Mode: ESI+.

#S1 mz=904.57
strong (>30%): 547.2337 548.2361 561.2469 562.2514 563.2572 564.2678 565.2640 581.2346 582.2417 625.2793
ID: No confident formula. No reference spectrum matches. Retention time: 8.4 min.

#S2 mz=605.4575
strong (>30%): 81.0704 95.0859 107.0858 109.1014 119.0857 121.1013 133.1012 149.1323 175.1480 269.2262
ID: Fragments with one fitting formula: 149.1323 C11H17+, 119.0857 C9H11+, 109.1014 C8H13+, 107.0858 C8H11+, 95.0859 C7H11+, 81.0704 C6H9+. No confident formula. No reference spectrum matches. Retention time: 8.3 min.

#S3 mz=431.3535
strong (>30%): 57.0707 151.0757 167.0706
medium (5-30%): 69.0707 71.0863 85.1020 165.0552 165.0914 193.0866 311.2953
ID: Fragments with one fitting formula: 85.1020 C6H13+, 71.0863 C5H11+. No confident formula. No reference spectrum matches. Retention time: 8.5 min.

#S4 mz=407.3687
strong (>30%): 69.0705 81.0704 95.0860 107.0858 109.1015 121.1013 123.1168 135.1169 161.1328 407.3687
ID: Fragments with one fitting formula: 161.1328 C12H17+, 123.1168 C9H15+, 109.1015 C8H13+, 107.0858 C8H11+, 95.0860 C7H11+, 81.0704 C6H9+, 69.0705 C5H9+. No confident formula. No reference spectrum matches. Retention time: 8.4 min.

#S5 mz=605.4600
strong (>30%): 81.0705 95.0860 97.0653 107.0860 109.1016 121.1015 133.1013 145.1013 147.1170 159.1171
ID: Fragments with one fitting formula: 109.1016 C8H13+, 107.0860 C8H11+, 97.0653 C6H9O+, 95.0860 C7H11+, 81.0705 C6H9+. No confident formula. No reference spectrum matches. Retention time: 8.5 min.

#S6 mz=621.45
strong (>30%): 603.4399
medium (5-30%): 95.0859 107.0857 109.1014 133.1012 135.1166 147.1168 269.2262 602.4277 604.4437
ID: Fragments with one fitting formula: 109.1014 C8H13+, 107.0857 C8H11+, 95.0859 C7H11+. No confident formula. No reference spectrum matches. Retention time: 8.3 min.

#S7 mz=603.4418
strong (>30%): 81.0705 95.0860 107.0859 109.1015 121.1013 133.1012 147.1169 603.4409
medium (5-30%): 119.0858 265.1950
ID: Fragments with one fitting formula: 119.0858 C9H11+, 109.1015 C8H13+, 107.0859 C8H11+, 95.0860 C7H11+, 81.0705 C6H9+. No confident formula. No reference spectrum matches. Retention time: 8.4 min.

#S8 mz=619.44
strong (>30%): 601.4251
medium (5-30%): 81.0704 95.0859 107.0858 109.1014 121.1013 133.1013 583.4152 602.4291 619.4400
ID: Fragments with one fitting formula: 109.1014 C8H13+, 107.0858 C8H11+, 95.0859 C7H11+, 81.0704 C6H9+. No confident formula. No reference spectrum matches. Retention time: 8.2 min.

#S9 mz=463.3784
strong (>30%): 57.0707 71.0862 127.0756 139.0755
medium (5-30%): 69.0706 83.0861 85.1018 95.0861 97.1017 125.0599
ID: Fragments with one fitting formula: 127.0756 C7H11O2+, 125.0599 C7H9O2+, 97.1017 C7H13+, 95.0861 C7H11+, 85.1018 C6H13+, 83.0861 C6H11+, 71.0862 C5H11+, 69.0706 C5H9+. No confident formula. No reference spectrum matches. Retention time: 8.5 min.

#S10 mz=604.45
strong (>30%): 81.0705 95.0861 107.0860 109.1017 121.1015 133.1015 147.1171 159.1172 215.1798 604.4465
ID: Fragments with one fitting formula: 109.1017 C8H13+, 107.0860 C8H11+, 95.0861 C7H11+, 81.0705 C6H9+. No confident formula. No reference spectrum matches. Retention time: 8.5 min.

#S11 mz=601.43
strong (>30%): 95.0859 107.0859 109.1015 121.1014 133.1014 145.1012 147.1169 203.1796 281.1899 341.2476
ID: Fragments with one fitting formula: 109.1015 C8H13+, 107.0859 C8H11+, 95.0859 C7H11+. No confident formula. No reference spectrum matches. Retention time: 8.3 min.

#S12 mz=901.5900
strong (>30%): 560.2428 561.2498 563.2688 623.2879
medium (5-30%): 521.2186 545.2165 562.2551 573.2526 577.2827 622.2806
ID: No confident formula. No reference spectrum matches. Retention time: 8.5 min.

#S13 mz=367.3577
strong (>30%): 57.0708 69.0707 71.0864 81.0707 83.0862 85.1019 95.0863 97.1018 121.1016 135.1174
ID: Fragments with one fitting formula: 97.1018 C7H13+, 95.0863 C7H11+, 85.1019 C6H13+, 83.0862 C6H11+, 81.0707 C6H9+. No confident formula. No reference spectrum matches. Retention time: 8.2 min.

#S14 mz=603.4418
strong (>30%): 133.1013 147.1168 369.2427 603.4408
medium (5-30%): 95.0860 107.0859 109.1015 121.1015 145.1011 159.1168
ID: Fragments with one fitting formula: 109.1015 C8H13+, 107.0859 C8H11+, 95.0860 C7H11+. No confident formula. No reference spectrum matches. Retention time: 8.2 min.

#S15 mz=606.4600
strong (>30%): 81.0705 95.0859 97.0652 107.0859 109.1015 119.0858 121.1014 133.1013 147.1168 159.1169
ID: The ion is C40H61O4+. The selected precursor is its M+1 isotope peak. Estimated probability 0.94. Retention time: 8.3 min.

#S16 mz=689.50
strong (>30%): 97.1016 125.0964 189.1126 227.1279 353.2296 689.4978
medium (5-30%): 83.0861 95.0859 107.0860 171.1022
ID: Tentative composition C37H70NO10+. Retention time: 8.2 min.

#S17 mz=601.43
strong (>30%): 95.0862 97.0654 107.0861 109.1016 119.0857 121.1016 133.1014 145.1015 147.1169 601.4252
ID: Fragments with one fitting formula: 119.0857 C9H11+, 109.1016 C8H13+, 107.0861 C8H11+, 97.0654 C6H9O+, 95.0862 C7H11+. No confident formula. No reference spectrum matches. Retention time: 8.5 min.

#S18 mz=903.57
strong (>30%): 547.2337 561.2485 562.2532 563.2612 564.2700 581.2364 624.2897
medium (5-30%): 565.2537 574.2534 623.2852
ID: No confident formula. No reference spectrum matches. Retention time: 8.4 min.

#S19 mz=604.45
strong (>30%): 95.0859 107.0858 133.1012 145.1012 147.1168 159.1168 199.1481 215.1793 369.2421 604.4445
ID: Fragments with one fitting formula: 107.0858 C8H11+, 95.0859 C7H11+. No confident formula. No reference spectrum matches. Retention time: 8.2 min.

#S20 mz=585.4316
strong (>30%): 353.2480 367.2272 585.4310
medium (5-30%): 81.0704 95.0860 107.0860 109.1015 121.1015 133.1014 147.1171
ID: Fragments with one fitting formula: 109.1015 C8H13+, 107.0860 C8H11+, 95.0860 C7H11+, 81.0704 C6H9+. No confident formula. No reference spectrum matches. Retention time: 8.2 min.

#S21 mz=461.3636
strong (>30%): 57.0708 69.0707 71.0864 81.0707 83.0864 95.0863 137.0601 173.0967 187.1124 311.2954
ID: Fragments with one fitting formula: 137.0601 C8H9O2+, 95.0863 C7H11+, 81.0707 C6H9+. No confident formula. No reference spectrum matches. Retention time: 8.5 min.

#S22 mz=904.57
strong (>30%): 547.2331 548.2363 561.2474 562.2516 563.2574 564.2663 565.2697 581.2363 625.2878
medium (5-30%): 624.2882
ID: No confident formula. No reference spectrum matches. Retention time: 8.2 min.

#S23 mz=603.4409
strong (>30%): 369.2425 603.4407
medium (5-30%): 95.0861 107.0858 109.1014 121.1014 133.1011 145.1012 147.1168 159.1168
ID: Fragments with one fitting formula: 109.1014 C8H13+, 107.0858 C8H11+, 95.0861 C7H11+. No confident formula. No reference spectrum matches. Retention time: 8.2 min.

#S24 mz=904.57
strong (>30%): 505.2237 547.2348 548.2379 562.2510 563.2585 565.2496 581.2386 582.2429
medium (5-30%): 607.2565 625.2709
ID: No confident formula. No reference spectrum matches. Retention time: 8.4 min.

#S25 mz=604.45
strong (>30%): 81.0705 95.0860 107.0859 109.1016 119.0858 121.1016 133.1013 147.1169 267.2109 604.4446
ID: Fragments with one fitting formula: 119.0858 C9H11+, 109.1016 C8H13+, 107.0859 C8H11+, 95.0860 C7H11+, 81.0705 C6H9+. No confident formula. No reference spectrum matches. Retention time: 8.4 min.

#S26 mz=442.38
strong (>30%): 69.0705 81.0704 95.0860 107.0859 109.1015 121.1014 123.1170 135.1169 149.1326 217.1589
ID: Fragments with one fitting formula: 149.1326 C11H17+, 123.1170 C9H15+, 109.1015 C8H13+, 107.0859 C8H11+, 95.0860 C7H11+, 81.0704 C6H9+, 69.0705 C5H9+. No confident formula. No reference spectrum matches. Retention time: 8.2 min.

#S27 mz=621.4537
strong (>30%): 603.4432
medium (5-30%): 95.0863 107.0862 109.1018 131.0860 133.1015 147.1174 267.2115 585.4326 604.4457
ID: Fragments with one fitting formula: 131.0860 C10H11+, 109.1018 C8H13+, 107.0862 C8H11+, 95.0863 C7H11+. No confident formula. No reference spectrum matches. Retention time: 8.2 min.

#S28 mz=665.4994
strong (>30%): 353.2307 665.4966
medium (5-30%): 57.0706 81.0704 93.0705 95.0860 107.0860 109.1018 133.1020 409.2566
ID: Fragments with one fitting formula: 109.1018 C8H13+, 107.0860 C8H11+, 95.0860 C7H11+, 93.0705 C7H9+, 81.0704 C6H9+, 57.0706 C4H9+. No confident formula. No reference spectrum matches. Retention time: 8.4 min.

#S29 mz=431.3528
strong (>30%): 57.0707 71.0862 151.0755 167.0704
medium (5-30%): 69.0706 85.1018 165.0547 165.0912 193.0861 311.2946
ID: Fragments with one fitting formula: 85.1018 C6H13+, 71.0862 C5H11+, 69.0706 C5H9+. No confident formula. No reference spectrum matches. Retention time: 8.4 min.

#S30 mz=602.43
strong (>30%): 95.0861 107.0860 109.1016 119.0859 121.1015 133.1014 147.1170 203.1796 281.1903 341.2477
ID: Tentative composition C40H57O4+. The selected precursor is its M+1 isotope peak. Estimated probability 0.80. Retention time: 8.3 min.

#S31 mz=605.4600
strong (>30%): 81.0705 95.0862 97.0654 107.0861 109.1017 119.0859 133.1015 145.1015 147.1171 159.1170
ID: Fragments with one fitting formula: 119.0859 C9H11+, 109.1017 C8H13+, 107.0861 C8H11+, 97.0654 C6H9O+, 95.0862 C7H11+, 81.0705 C6H9+. No confident formula. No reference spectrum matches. Retention time: 8.3 min.

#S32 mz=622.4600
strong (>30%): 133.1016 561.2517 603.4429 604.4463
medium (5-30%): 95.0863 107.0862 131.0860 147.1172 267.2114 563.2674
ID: Fragments with one fitting formula: 131.0860 C10H11+, 107.0862 C8H11+, 95.0863 C7H11+. No confident formula. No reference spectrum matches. Retention time: 8.2 min.

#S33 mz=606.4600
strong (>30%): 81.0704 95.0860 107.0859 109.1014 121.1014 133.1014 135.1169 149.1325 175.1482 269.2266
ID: Tentative composition C40H61O4+. The selected precursor is its M+1 isotope peak. Estimated probability 0.90. Retention time: 8.3 min.

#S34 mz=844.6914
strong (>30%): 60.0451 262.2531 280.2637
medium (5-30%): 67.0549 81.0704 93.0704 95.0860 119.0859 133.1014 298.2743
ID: Fragments with one fitting formula: 119.0859 C9H11+, 95.0860 C7H11+, 93.0704 C7H9+, 81.0704 C6H9+, 67.0549 C5H7+, 60.0451 C2H6NO+. No confident formula. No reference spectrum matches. Retention time: 8.2 min.

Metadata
Species: Euphorbiaceae
MS platform: Q-Exactive Plus
Preparation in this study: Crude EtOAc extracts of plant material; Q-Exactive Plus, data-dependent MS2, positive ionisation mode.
Method: Q-Exactive Plus, ddMS2, positive mode
Extract: ethyl acetate
Setting: New Caledonia
Material: plant crude extract
Data set: New Caledonian Euphorbiaceae part1
